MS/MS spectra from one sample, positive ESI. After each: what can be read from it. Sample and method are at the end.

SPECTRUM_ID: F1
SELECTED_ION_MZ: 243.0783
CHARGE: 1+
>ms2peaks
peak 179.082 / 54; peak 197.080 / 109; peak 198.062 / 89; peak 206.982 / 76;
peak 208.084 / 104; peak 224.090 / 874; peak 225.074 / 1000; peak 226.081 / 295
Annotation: Best ion formula, uncertain: C10H15N2O3S+. Much of the strong signal is not assigned to this ion. Eluted at 237 s.

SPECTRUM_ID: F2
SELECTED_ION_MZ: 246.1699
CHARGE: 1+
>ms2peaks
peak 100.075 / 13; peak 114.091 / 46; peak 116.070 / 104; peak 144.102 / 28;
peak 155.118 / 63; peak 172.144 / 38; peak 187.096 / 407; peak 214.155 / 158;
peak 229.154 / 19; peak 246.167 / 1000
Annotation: Mass differences fit C3H9N to 187.096. Candidate ion formulas, none certain: C12H24NO4+, score 0.61. Under C12H24NO4+: main product ions: 187.096 C9H15O4+, 144.102 C7H14NO2+, 116.070 C5H10NO2+, 114.091 C6H12NO+. Eluted at 233 s.

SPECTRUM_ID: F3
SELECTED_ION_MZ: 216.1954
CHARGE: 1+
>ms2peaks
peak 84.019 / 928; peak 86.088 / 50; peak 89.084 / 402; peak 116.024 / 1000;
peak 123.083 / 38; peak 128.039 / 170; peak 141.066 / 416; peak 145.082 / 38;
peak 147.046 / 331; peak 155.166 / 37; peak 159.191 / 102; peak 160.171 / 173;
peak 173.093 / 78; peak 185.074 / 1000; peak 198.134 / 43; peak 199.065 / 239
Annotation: Ion formula C12H26NO2+; adduct and structure open. A better scan would help confirm this. Much of the strong signal is not assigned to this ion. Eluted at 232 s.

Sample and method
Sample origin: Papio anubis
Instrument: LTQ Orbitrap Velos (Thermo Scientific)
Material: fetal cardiac tissue
Study: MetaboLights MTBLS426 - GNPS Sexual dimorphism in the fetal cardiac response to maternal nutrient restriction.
Keywords: Papio anubis
